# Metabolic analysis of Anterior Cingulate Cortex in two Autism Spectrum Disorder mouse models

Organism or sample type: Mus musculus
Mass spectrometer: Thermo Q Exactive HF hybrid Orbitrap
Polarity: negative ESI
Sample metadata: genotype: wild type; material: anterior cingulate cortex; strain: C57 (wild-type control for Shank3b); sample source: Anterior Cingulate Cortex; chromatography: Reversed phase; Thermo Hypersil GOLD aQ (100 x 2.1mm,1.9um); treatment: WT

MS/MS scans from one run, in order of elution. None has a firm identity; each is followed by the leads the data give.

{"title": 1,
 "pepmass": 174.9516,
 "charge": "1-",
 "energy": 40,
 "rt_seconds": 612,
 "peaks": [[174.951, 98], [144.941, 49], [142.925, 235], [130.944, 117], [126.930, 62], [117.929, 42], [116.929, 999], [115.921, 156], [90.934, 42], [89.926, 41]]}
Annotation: Likely inorganic or metal-containing ion.

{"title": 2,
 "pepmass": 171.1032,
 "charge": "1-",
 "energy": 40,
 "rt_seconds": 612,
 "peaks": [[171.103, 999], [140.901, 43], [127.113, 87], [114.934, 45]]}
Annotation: Tentative composition C9H15O3-.

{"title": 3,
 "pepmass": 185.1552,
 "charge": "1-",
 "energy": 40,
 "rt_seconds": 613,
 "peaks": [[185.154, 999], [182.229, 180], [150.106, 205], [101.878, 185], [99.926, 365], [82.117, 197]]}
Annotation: Tentative composition C11H21O2-.

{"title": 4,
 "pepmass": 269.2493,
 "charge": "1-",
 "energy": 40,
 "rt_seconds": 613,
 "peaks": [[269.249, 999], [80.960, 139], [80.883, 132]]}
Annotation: Composition C17H33O2-; not identified further. This scan alone may not settle the call.

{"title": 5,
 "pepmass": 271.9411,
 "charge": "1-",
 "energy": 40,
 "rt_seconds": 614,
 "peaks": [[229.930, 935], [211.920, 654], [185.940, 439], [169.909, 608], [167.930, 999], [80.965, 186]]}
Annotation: Likely inorganic or metal-containing ion.

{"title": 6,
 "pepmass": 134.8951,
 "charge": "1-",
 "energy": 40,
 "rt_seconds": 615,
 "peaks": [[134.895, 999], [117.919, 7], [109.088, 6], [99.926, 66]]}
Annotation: Likely inorganic or metal-containing ion. This scan alone may not settle the call.

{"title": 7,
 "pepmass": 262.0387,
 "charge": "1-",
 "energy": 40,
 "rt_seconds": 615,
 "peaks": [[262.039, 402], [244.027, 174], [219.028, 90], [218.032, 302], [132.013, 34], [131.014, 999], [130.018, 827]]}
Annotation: Likely metal adduct ion.

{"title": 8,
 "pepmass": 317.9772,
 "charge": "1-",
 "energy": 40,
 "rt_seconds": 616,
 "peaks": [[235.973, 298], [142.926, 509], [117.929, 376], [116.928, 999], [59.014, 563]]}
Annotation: Likely inorganic or metal-containing ion.

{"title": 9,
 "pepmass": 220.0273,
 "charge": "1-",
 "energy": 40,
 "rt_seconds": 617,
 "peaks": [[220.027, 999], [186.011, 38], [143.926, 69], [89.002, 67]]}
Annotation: Likely inorganic or metal-containing ion. This scan alone may not settle the call.

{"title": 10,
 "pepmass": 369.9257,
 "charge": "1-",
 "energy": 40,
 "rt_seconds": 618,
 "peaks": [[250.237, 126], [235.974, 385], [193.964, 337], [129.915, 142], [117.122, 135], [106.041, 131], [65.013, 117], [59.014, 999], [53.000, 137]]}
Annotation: Likely inorganic or metal-containing ion. This scan alone may not settle the call.

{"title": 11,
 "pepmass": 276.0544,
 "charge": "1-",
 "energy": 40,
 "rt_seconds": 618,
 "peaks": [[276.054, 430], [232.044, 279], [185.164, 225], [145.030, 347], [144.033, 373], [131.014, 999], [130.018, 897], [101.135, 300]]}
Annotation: Tentative formulas, best first: C13H11ClN3O2- (score 0.14, explains 67%).

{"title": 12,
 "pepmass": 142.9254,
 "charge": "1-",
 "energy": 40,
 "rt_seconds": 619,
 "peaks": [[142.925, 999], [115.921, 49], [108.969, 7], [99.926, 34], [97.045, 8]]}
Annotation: Tentative composition C3BrN2-. This scan alone may not settle the call.

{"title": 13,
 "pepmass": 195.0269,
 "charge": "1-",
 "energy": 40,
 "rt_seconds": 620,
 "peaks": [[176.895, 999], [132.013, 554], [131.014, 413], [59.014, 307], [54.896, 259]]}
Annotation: Likely inorganic or metal-containing ion. This scan alone may not settle the call.

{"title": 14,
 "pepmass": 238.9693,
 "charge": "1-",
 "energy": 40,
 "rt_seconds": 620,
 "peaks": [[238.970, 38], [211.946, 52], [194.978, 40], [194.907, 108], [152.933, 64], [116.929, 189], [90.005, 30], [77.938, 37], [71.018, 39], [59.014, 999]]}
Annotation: Tentative formulas, best first: C6H7O6S2- (score 0.44, explains 49%).

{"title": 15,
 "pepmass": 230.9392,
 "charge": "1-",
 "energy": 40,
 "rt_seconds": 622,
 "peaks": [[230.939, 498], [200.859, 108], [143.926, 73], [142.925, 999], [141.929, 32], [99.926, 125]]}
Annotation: Likely inorganic or metal-containing ion.

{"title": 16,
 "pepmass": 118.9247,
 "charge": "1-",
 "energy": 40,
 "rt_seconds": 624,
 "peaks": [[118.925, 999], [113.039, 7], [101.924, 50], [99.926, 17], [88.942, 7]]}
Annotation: Likely inorganic or metal-containing ion.

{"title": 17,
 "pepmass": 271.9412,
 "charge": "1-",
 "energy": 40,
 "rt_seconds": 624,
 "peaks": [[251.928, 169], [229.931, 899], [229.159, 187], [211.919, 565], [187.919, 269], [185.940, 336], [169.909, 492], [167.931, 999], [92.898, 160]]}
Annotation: Likely inorganic or metal-containing ion.

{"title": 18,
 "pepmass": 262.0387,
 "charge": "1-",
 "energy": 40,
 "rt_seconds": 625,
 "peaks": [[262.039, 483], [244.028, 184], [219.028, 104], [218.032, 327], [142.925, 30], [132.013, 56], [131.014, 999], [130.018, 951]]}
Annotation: Likely metal adduct ion.

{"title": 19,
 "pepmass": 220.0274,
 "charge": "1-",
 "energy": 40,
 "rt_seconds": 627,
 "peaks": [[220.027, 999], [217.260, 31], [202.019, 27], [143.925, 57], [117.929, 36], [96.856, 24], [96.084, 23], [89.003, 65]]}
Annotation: Likely inorganic or metal-containing ion. This scan alone may not settle the call.

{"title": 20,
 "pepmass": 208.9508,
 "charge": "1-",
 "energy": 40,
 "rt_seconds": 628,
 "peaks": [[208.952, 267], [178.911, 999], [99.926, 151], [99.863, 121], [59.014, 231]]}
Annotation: Likely inorganic or metal-containing ion. The spectrum may be mixed.

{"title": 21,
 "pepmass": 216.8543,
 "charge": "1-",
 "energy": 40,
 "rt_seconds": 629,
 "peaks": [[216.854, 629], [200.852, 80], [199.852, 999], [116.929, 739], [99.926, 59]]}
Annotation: Likely inorganic or metal-containing ion.

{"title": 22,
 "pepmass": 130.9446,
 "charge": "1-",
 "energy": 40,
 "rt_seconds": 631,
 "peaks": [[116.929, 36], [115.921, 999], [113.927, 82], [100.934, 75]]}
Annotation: Likely inorganic or metal-containing ion.

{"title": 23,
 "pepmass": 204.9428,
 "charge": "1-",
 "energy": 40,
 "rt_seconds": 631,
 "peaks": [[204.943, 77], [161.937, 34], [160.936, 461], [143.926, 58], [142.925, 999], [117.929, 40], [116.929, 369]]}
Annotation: Likely inorganic or metal-containing ion.

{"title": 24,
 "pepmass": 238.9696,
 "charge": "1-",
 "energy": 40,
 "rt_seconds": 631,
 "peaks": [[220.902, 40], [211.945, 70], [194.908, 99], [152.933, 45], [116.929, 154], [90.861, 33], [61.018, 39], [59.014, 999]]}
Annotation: Tentative formulas, best first: C6H7O6S2- (score 0.49, explains 44%).

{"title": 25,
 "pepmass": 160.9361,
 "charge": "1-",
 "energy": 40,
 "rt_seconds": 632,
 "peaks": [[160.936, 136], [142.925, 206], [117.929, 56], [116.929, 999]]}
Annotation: Likely inorganic or metal-containing ion.

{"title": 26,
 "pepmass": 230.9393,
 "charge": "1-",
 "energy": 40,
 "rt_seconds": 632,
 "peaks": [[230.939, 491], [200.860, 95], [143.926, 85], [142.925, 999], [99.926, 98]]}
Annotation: Likely inorganic or metal-containing ion.

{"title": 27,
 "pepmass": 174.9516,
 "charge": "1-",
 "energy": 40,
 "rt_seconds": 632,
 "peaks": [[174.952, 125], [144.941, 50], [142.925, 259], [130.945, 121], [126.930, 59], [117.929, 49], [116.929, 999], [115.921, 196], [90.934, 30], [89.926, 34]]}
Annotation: Likely inorganic or metal-containing ion.

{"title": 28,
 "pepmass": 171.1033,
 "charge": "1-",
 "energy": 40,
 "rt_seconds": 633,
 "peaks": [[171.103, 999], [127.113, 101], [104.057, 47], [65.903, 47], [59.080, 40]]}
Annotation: Composition C9H15O3-; not identified further.

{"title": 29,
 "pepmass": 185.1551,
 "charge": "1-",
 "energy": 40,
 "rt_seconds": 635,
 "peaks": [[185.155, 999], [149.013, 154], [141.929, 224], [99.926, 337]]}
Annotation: Composition C11H21O2-; not identified further. The spectrum may be mixed.
